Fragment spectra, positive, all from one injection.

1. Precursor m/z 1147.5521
{85.029, 3%};{97.029, 3%};{99.044, 2%};{109.029, 4%} C6H5O2+;{117.991, 2%};{127.039, 17%} C6H7O3+;{133.050, 9%} C5H9O4+;{134.126, 2%};{145.050, 11%} C6H9O4+;{159.029, 3%};{163.060, 6%} C6H11O5+;{187.060, 38%} C8H11O5+;{201.909, 3%};{205.070, 100%} C8H13O6+;{220.050, 2%};{329.794, 2%};{363.092, 6%} C14H19O11+;{407.329, 5%};{409.045, 2%};{646.638, 2%};{1117.968, 3%}
Result: Tentatively Camellioside B, CC(=O)OC1C(CO)OC(OC2C(OC3CCC4(C)C(CCC5(C)C4CC=C4C6CC(C)(C)CCC6(O)C(=O)CC45C)C3(C)C)OC(C(=O)O)C(O)C2OC2OC(CO)C(O)C(O)C2OC2OC(CO)C(O)C(O)C2O)C(O)C1O or a related isomer (C55H86O25, [M+H]+). Class: Prenol lipids. Confidence 0.52. RT 6.5 min.
Structure candidates for C55H86O25 [M+H]+, most likely first: Camellioside B, CC(=O)OC1C(CO)OC(OC2C(OC3CCC4(C)C(CCC5(C)C4CC=C4C6CC(C)(C)CCC6(O)C(=O)CC45C)C3(C)C)OC(C(=O)O)C(O)C2OC2OC(CO)C(O)C(O)C2OC2OC(CO)C(O)C(O)C2O)C(O)C1O (10%); none of these (90%)

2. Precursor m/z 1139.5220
{335.094, 100%} C11H20NaO10+;{385.074, 6%} C14H18NaO11+;{697.178, 82%} C25H38NaO21+;{1139.522, 67%} C54H84NaO24+ (precursor)
Result: Tentatively CC(=O)OC1C(CO)OC(OC2C(OC3CCC4(C)C(CCC5(C)C4CC=C4C6CC(C)(C)CCC6(O)C(=O)CC45C)C3(C)C)OC(C(=O)O)C(O)C2OC2OC(CO)C(O)C(O)C2OC2OCC(O)C(O)C2O)C(O)C1O or a related isomer (C54H84O24, [M+Na]+). Confidence 0.50. RT 6.6 min.
Structure candidates for C54H84O24 [M+Na]+, most likely first: CC(=O)OC1C(CO)OC(OC2C(OC3CCC4(C)C(CCC5(C)C4CC=C4C6CC(C)(C)CCC6(O)C(=O)CC45C)C3(C)C)OC(C(=O)O)C(O)C2OC2OC(CO)C(O)C(O)C2OC2OCC(O)C(O)C2O)C(O)C1O (10%); none of these (90%)

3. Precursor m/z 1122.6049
{85.029, 22%} C4H5O2+;{91.039, 20%} C3H7O3+;{97.029, 12%} C5H5O2+;{103.040, 5%} C4H7O3+;{127.039, 22%} C6H7O3+;{141.018, 26%} C6H5O4+;{145.049, 39%} C6H9O4+;{159.029, 15%} C6H7O5+;{163.060, 100%} C6H11O5+;{177.040, 6%} C6H9O6+;{177.164, 5%} C13H21+;{191.180, 9%} C14H23+;{205.195, 5%} C15H25+;{217.194, 4%};{321.081, 14%} C12H17O10+;{325.114, 5%} C12H21O10+;{339.093, 21%} C12H19O11+;{407.364, 5%};{425.376, 21%} C30H49O+;{638.708, 5%};{790.538, 4%};{1025.461, 5%}
Result: Likely formula C54H88O23 ([M+NH4]+, ion C54H92NO23+). Class: Prenol lipids. Confidence 0.98. RT 6.8 min.
Structure candidates for C54H88O23 [M+NH4]+, most likely first: CC1(C)CCC2(CO)CCC3(C)C(=CCC4C5(C)CCC(OC6OC(C(=O)O)C(O)C(OC7OC(CO)C(O)C(O)C7OC7OC(CO)C(O)C(O)C7O)C6OC6OC(CO)C(O)C(O)C6O)C(C)(C)C5CCC43C)C2C1 (in silico) (7%); Calenduloside D, CC1(C)CCC2(C(=O)OC3OC(CO)C(O)C(O)C3O)CCC3(C)C(=CCC4C5(C)CCC(OC6OC(CO)C(O)C(OC7OC(CO)C(O)C(O)C7O)C6OC6OC(CO)C(O)C(O)C6O)C(C)(C)C5CCC43C)C2C1 (7%); none of these (86%)

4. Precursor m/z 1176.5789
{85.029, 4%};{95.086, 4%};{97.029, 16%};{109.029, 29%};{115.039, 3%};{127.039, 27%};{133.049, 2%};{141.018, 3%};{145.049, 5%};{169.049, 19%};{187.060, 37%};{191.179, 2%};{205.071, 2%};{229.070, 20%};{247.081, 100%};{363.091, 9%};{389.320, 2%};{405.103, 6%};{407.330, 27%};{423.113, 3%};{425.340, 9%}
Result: Small ions: 145.049 C6H9O4+, 127.039 C6H7O3+, 109.029 C6H5O2+, 97.029 C5H5O2+. Formula: undetermined. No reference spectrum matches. RT 6.9 min.

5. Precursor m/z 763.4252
{85.029, 2%} C4H5O2+;{91.039, 2%} C3H7O3+;{95.086, 2%} C7H11+;{97.029, 1%} C5H5O2+;{109.102, 1%} C8H13+;{123.117, 1%} C9H15+;{127.039, 1%} C6H7O3+;{141.018, 2%} C6H5O4+;{189.128, 1%} C13H17O+;{203.143, 15%} C14H19O+;{217.158, 5%} C15H21O+;{217.195, 2%} C16H25+;{229.159, 2%} C16H21O+;{243.174, 5%} C17H23O+;{255.174, 5%} C18H23O+;{257.189, 1%} C18H25O+;{269.188, 1%};{283.206, 1%} C20H27O+;{407.330, 12%} C29H43O+;{425.340, 11%} C29H45O2+;{601.371, 3%};{763.425, 100%} C41H63O13+ (precursor)
Result: Tentative composition C41H63O13+. Confidence 0.51. RT 6.9 min.

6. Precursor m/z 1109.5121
{343.064, 5%} C12H16NaO10+;{365.105, 100%} C12H22NaO11+;{685.179, 94%} C24H38NaO21+;{1109.512, 78%} C53H82NaO23+ (precursor)
Result: Tentative composition C53H82NaO23+. Class: Prenol lipids. Confidence 0.54. RT 6.9 min.
Structure candidates for C53H82O23 [M+Na]+, most likely first: CC1(C)CCC2=C(C1)C1=CCC3C4(C)CCC(OC5OC(C(=O)O)C(O)C(OC6OC(CO)C(O)C(O)C6OC6OC(CO)C(O)C(O)C6O)C5OC5OC(CO)C(O)C(O)C5O)C(C)(C)C4CCC3(C)C1(C)CC2=O (13%); none of these (87%)

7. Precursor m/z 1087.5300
{85.029, 9%} C4H5O2+;{86.966, 5%};{91.039, 12%} C3H7O3+;{127.039, 13%} C6H7O3+;{141.018, 11%} C6H5O4+;{145.049, 14%} C6H9O4+;{163.060, 28%} C6H11O5+;{189.833, 6%};{294.853, 6%};{321.080, 6%};{337.731, 6%};{337.767, 11%};{407.330, 27%} C29H43O+;{425.340, 100%} C29H45O2+;{601.374, 17%} C35H53O8+;{745.783, 6%};{763.422, 16%};{775.058, 7%}
Result: Tentatively CC1(C)CCC2=C(C1)C1=CCC3C4(C)CCC(OC5OC(C(=O)O)C(O)C(OC6OC(CO)C(O)C(O)C6OC6OC(CO)C(O)C(O)C6O)C5OC5OC(CO)C(O)C(O)C5O)C(C)(C)C4CCC3(C)C1(C)CC2=O or a related isomer (C53H82O23, [M+H]+). Confidence 0.52. RT 6.9 min.
Structure candidates, most likely first: CC1(C)CCC2=C(C1)C1=CCC3C4(C)CCC(OC5OC(C(=O)O)C(O)C(OC6OC(CO)C(O)C(O)C6OC6OC(CO)C(O)C(O)C6O)C5OC5OC(CO)C(O)C(O)C5O)C(C)(C)C4CCC3(C)C1(C)CC2=O as [M+H]+ (21%); Camellidin II, CC1(C)CCC2C(=O)CC3(C)C(=CCC4C5(C)CCC(OC6OC(C(=O)O)C(O)C(OC7OC(CO)C(O)C(O)C7OC7OC(CO)C(O)C(O)C7O)C6OC6OC(CO)C(O)C(O)C6O)C(C)(C)C5CCC43C)C2(O)C1 as [M+H-H2O]+ (7%); Camellioside a, CC1(C)CCC2(O)C(=O)CC3(C)C(=CCC4C5(C)CCC(OC6OC(C(=O)O)C(O)C(OC7OC(CO)C(O)C(O)C7OC7OC(CO)C(O)C(O)C7O)C6OC6OC(CO)C(O)C(O)C6O)C(C)(C)C5CCC43C)C2C1 as [M+H-H2O]+ (3%); none of these (69%)

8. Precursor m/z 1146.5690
{81.034, 5%} C5H5O+;{95.086, 5%} C7H11+;{97.029, 16%} C5H5O2+;{109.029, 31%} C6H5O2+;{115.039, 5%} C5H7O3+;{127.039, 30%} C6H7O3+;{169.049, 19%} C8H9O4+;{187.060, 34%} C8H11O5+;{217.232, 4%};{229.071, 21%} C10H13O6+;{247.081, 100%} C10H15O7+;{337.709, 5%};{337.753, 11%};{337.930, 4%};{363.091, 9%};{389.319, 9%};{405.104, 6%} C16H21O12+;{407.330, 42%} C29H43O+;{425.341, 10%} C29H45O2+;{528.892, 4%};{623.148, 4%};{745.873, 5%}
Result: Likely formula C55H84O24 ([M+NH4]+, ion C55H88NO24+). Class: Prenol lipids. This scan alone may not settle the call. Confidence 0.76. RT 7.0 min.

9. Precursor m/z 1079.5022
{188.082, 3%};{189.915, 3%};{206.838, 3%};{299.072, 6%};{335.094, 100%} C11H20NaO10+;{343.063, 7%} C12H16NaO10+;{362.421, 4%};{549.600, 3%};{655.063, 7%};{655.168, 95%} C23H36NaO20+;{1079.501, 82%} C52H80NaO22+ (precursor)
Result: Tentative composition C52H80NaO22+. Confidence 0.74. RT 7.0 min.

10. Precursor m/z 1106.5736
{85.029, 22%} C4H5O2+;{91.039, 18%} C3H7O3+;{97.029, 15%} C5H5O2+;{103.039, 2%};{115.039, 2%};{127.039, 28%} C6H7O3+;{141.018, 35%} C6H5O4+;{145.049, 45%} C6H9O4+;{159.029, 13%} C6H7O5+;{163.060, 100%} C6H11O5+;{177.039, 4%};{203.143, 2%};{285.060, 4%};{303.071, 3%};{321.081, 11%} C12H17O10+;{325.112, 4%};{339.092, 17%} C12H19O11+;{391.336, 11%} C29H43+;{409.346, 34%} C29H45O+
Result: Tentatively Stipuleanoside r2, CC1(C)CCC2(C(=O)OC3OC(CO)C(O)C(O)C3O)CCC3(C)C(=CCC4C5(C)CCC(OC6OC(C(=O)O)C(OC7OC(CO)C(O)C7O)C(OC7OC(CO)C(O)C(O)C7O)C6O)C(C)(C)C5CCC43C)C2C1 or a related isomer (C53H84O23, [M+NH4]+). Confidence 0.53. RT 7.2 min.
Structure candidates for C53H84O23 [M+NH4]+, most likely first: Pseudo-ginsenoside-RI3, CC1(C)CCC2(C(=O)OC3OCC(O)C(O)C3O)CCC3(C)C(=CCC4C5(C)CCC(OC6OC(COC7OC(C(=O)O)C(O)C(O)C7OC7OC(CO)C(O)C(O)C7O)C(O)C(O)C6O)C(C)(C)C5CCC43C)C2C1 (7%); Stipuleanoside r2, CC1(C)CCC2(C(=O)OC3OC(CO)C(O)C(O)C3O)CCC3(C)C(=CCC4C5(C)CCC(OC6OC(C(=O)O)C(OC7OC(CO)C(O)C7O)C(OC7OC(CO)C(O)C(O)C7O)C6O)C(C)(C)C5CCC43C)C2C1 (3%); none of these (90%)

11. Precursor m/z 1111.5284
{337.804, 2%};{343.062, 6%};{365.105, 100%} C12H22NaO11+;{685.178, 97%} C24H38NaO21+;{1111.527, 86%} C53H84NaO23+ (precursor)
Result: Tentative composition C53H84NaO23+. Confidence 0.54. RT 7.2 min.
Structure candidates for C53H84O23 [M+Na]+, most likely first: Kalopanax-Saponin F, CC1(C)CCC2(C(=O)OC3OC(CO)C(O)C(O)C3O)CCC3(C)C(=CCC4C5(C)CCC(OC6OC(C(=O)O)C(O)C(OC7OC(CO)C(O)C(O)C7O)C6OC6OCC(O)C(O)C6O)C(C)(C)C5CCC43C)C2C1 (6%); Stipuleanoside r2, CC1(C)CCC2(C(=O)OC3OC(CO)C(O)C(O)C3O)CCC3(C)C(=CCC4C5(C)CCC(OC6OC(C(=O)O)C(OC7OC(CO)C(O)C7O)C(OC7OC(CO)C(O)C(O)C7O)C6O)C(C)(C)C5CCC43C)C2C1 (5%); CC1(C)CCC2(C(=O)OC3OC(CO)C(O)C(O)C3O)CCC3(C)C(=CCC4C5(C)CCC(OC6OC(C(=O)O)C(O)C(OC7OCC(O)C(O)C7O)C6OC6OC(CO)C(O)C(O)C6O)C(C)(C)C5CCC43C)C2C1 (4%); none of these (85%)

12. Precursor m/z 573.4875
{81.070, 11%} C6H9+;{83.086, 6%} C6H11+;{85.102, 7%} C6H13+;{93.070, 7%} C7H9+;{95.086, 14%} C7H11+;{97.102, 4%} C7H13+;{107.086, 5%} C8H11+;{109.101, 7%} C8H13+;{121.101, 9%} C9H13+;{123.117, 4%} C9H15+;{133.101, 3%} C10H13+;{135.117, 6%} C10H15+;{145.100, 3%} C11H13+;{149.132, 2%} C11H17+;{159.117, 3%} C12H15+;{161.132, 2%} C12H17+;{221.968, 3%};{239.237, 5%} C16H31O+;{261.219, 4%};{337.772, 4%};{337.807, 4%};{573.487, 100%} C37H65O4+ (precursor)
Result: Tentative composition C37H65O4+. RT 7.3 min.

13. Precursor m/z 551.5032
{57.071, 43%} C4H9+;{67.055, 10%} C5H7+;{69.070, 9%} C5H9+;{71.086, 46%} C5H11+;{81.071, 26%} C6H9+;{83.086, 25%} C6H11+;{85.102, 26%} C6H13+;{95.086, 35%} C7H11+;{97.102, 15%} C7H13+;{109.102, 28%} C8H13+;{111.117, 12%} C8H15+;{123.117, 14%} C9H15+;{137.132, 11%} C10H17+;{149.084, 7%};{197.805, 7%};{203.789, 7%};{239.238, 24%} C16H31O+;{264.073, 7%};{272.224, 8%};{337.790, 16%};{465.741, 8%};{551.503, 100%} C35H67O4+ (precursor)
Result: Tentative composition C35H67O4+. RT 7.4 min.

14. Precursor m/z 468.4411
{62.061, 7%} C2H8NO+;{85.065, 2%} C5H9O+;{102.092, 3%} C5H12NO+;{123.117, 1%};{311.294, 16%} C20H39O2+;{328.320, 9%} C20H42NO2+;{368.352, 57%} C23H46NO2+;{412.378, 2%};{468.441, 100%} C29H58NO3+ (precursor)
Result: Likely CCCCCCCCCCCCCCCCCC(=O)OCCN1C(C)(C)CC(O)CC1(C)C or a close isomer (C29H57NO3, [M+H]+). Class: Fatty Acyls. Confidence 0.71. RT 7.6 min.
Structure candidates for C29H57NO3 [M+H]+, most likely first: CCCCCCCCCCCCCCCCCC(=O)OCCN1C(C)(C)CC(O)CC1(C)C (71%); none of these (29%)

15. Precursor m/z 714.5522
{81.070, 3%};{95.086, 3%};{107.086, 2%};{109.101, 3%};{119.085, 3%};{121.101, 3%};{233.226, 3%};{245.226, 5%} C18H29+;{250.253, 10%} C17H32N+;{262.252, 100%} C18H32N+;{272.258, 6%} C16H34NO2+;{280.263, 8%} C18H34NO+;{504.474, 4%};{516.476, 20%} C34H62NO2+;{518.491, 5%};{534.487, 12%} C34H64NO3+;{573.486, 8%} C37H65O4+
Result: A weak lead: HexCer 34:2;O3, C40H75NO9, [M+H]+. Confidence 0.63. RT 7.7 min.

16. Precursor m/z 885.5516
{83.996, 4%};{105.146, 4%};{156.883, 4%};{234.763, 4%};{284.765, 5%};{357.741, 4%};{547.233, 63%} C33H31N4O4+;{579.257, 8%};{606.248, 17%} C35H34N4O6+•;{607.254, 74%} C35H35N4O6+;{762.096, 5%};{825.533, 7%} C53H69N4O4+;{885.551, 100%} C55H73N4O6+ (precursor)
Result: Tentatively Pheophytin-b, C=Cc1c(C)c2cc3nc(c4c5[nH]c(cc6nc(cc1[nH]2)C(C=O)=C6CC)c(C)c5C(=O)C4C(=O)OC)C(CCC(=O)OCC=C(C)CCCC(C)CCCC(C)CCCC(C)C)C3C or a related isomer (C55H72N4O6, [M+H]+). Class: Tetrapyrroles and derivatives. Confidence 0.64. RT 7.9 min.
Structure candidates for C55H72N4O6 [M+H]+, most likely first: Pheophytin-b, C=Cc1c(C)c2cc3nc(c4c5[nH]c(cc6nc(cc1[nH]2)C(C=O)=C6CC)c(C)c5C(=O)C4C(=O)OC)C(CCC(=O)OCC=C(C)CCCC(C)CCCC(C)CCCC(C)C)C3C (64%); none of these (36%)

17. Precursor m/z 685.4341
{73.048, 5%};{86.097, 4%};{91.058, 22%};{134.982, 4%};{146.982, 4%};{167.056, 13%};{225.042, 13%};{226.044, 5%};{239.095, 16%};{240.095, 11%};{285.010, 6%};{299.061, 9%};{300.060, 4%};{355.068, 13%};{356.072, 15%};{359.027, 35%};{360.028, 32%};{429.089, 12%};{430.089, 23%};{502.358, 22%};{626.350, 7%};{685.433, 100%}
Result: Small ions: 86.097 C5H12N+. Formula: undetermined. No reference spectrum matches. RT 7.9 min.

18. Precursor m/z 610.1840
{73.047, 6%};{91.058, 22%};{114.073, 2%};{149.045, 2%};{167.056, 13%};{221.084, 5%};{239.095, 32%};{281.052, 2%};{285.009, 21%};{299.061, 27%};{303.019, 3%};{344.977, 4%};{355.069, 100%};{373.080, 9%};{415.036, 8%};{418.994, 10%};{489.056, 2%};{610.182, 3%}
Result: Likely siloxane background ion. Confidence 0.95. RT 8.1 min.

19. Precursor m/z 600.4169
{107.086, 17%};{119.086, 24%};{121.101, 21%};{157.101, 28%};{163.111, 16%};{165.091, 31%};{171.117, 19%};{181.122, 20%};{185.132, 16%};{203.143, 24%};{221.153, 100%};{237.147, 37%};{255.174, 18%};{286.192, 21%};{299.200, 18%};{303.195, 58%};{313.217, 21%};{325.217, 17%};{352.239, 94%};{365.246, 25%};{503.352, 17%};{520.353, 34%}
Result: Small ions: 171.117 C13H15+, 121.101 C9H13+, 119.086 C9H11+, 107.086 C8H11+. Formula: undetermined. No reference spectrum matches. RT 8.1 min.

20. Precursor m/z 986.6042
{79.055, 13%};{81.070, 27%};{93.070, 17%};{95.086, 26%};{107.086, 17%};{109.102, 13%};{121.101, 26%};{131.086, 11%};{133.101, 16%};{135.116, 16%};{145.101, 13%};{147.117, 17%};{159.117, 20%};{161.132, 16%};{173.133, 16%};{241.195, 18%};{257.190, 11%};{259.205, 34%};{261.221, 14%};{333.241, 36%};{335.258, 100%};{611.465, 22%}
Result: Small ions: 173.133 C13H17+, 161.132 C12H17+, 159.117 C12H15+, 147.117 C11H15+, 145.101 C11H13+, 133.101 C10H13+, 131.086 C10H11+, 121.101 C9H13+, 109.102 C8H13+, 107.086 C8H11+, 95.086 C7H11+, 93.070 C7H9+, 81.070 C6H9+, 79.055 C6H7+. Formula: undetermined. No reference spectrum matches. RT 8.1 min.

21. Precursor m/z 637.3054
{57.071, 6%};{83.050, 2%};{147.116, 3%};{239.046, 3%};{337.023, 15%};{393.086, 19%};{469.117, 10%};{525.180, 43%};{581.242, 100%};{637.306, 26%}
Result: Mass differences fit C4H8 to 581.242. Candidate ion formulas, none certain: C28H46N4NaO11+ (score 0.08, explains 90%). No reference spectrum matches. RT 8.1 min.

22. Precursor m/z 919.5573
{69.070, 3%};{74.902, 2%};{139.840, 2%};{164.946, 2%};{378.935, 2%};{474.169, 3%};{563.229, 6%} C33H31N4O5+;{581.239, 100%} C33H33N4O6+;{591.229, 3%};{595.252, 3%};{605.236, 12%};{609.232, 6%};{613.267, 4%};{622.241, 3%};{623.253, 15%} C37H37NO8+•;{640.254, 23%} C35H36N4O8+•;{641.152, 5%};{641.259, 100%} C35H37N4O8+;{679.066, 3%};{828.339, 3%};{891.563, 6%} C54H75N4O7+;{919.546, 23%}
Result: Likely formula C55H74N4O8 ([M+H]+, ion C55H75N4O8+). Class: Tetrapyrroles and derivatives. Confidence 0.82. RT 8.2 min.
Structure candidates for C55H74N4O8 [M+H]+, most likely first: CCC1=C(C=O)c2cc3[nH]c(cc4nc(c5c6[nH]c(cc1n2)c(C)c6C(=O)C5C(=O)OC)C(CCC(=O)OCC=C(C)CCCC(C)CCCC(C)CCCC(C)C)C4C)c(C)c3C(O)CO (in silico) (12%); CCC1=C(C)C2=CC3=NC(=C(C)C3=C(C)O)C=C3NC(=C4C5=NC(=CC1=N2)C(C)=C5C(=O)OC4(O)C(=O)OC)C(CCC(=O)OCC=C(C)CCCC(C)CCCC(C)CCCC(C)C)C3C (6%); none of these (82%)

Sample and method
Sample origin: Camellia japonica
Acquired on: Orbitrap Fusion
Setting: botanical garden, adult live plants
Material: flower
Data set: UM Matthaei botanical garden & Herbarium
Tags: Plant peptides
Repository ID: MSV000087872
